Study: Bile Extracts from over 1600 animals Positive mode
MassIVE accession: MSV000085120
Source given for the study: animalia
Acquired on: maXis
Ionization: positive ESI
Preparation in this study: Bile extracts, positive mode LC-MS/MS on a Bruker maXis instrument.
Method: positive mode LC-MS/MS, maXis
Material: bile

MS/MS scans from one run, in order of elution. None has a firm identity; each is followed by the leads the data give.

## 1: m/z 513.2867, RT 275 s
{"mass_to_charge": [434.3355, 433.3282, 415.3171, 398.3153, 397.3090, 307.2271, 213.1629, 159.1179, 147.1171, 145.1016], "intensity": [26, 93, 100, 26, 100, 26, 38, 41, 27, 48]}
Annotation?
[M+H-2H2O]+ of C27H48O9S; a weak lead is 5beta-scymnol sulfate, CC(CCC(O)C(CO)COS(=O)(=O)O)C1CCC2C3C(O)CC4CC(O)CCC4(C)C3CC(O)C12C or something close to it. Likely class: Steroids and steroid derivatives.
Assigned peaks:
  433.3282: C27H45O4+
  415.3171: C27H43O3+
  397.3090: C24H45O2S+
  213.1629: C16H21+
  159.1179: C12H15+
  147.1171: C11H15+
  145.1016: C11H13+
Ranked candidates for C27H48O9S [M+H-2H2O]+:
  0.39 5beta-scymnol sulfate, CC(CCC(O)C(CO)COS(=O)(=O)O)C1CCC2C3C(O)CC4CC(O)CCC4(C)C3CC(O)C12C
  0.61 other

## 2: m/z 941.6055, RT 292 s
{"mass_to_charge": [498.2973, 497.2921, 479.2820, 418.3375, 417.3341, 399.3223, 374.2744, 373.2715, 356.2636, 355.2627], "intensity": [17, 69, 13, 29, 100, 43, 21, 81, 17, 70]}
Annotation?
Ion formula probably C51H86N2NaO12+. This ion alone may not settle the call.

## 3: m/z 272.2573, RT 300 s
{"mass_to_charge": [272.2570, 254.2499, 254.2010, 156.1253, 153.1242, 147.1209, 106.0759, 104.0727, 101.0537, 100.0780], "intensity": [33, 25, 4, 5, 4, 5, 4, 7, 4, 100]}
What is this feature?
Ion formula C16H34NO2+; adduct and structure open. A better scan would help confirm this. Some main peaks are unassigned, so the spectrum may be mixed.

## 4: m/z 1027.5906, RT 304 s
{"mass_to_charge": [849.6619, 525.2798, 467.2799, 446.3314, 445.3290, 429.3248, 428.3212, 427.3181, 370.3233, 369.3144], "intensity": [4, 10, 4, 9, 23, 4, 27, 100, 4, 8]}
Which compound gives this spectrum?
Ion formula probably C52H92NaO14S2+.

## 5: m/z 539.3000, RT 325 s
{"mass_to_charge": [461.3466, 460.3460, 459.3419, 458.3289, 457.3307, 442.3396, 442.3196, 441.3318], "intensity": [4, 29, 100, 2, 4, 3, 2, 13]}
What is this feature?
C27H48NaO7S+; most likely C27H48O7S as [M+Na]+. No structure assigned. Likely class: Steroids and steroid derivatives.
Assigned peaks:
  459.3419: C27H48NaO4+
  441.3318: C27H46NaO3+

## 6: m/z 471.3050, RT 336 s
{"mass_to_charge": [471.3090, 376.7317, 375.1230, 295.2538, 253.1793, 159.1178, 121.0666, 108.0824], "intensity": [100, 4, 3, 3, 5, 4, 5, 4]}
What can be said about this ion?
Ion formula C27H44NaO5+; adduct and structure open. A better scan would help confirm this.

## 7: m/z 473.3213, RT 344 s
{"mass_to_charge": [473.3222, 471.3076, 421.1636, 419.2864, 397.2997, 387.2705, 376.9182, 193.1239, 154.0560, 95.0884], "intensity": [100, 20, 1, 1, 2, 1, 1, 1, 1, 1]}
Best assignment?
Ion formula probably C27H46NaO5+. A better scan would help confirm this.

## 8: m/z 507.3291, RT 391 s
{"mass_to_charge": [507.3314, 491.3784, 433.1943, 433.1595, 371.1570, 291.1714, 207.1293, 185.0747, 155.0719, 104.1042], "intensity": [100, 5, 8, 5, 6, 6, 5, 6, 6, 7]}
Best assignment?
Ion formula probably C27H48NaO7+. This ion alone may not settle the call.
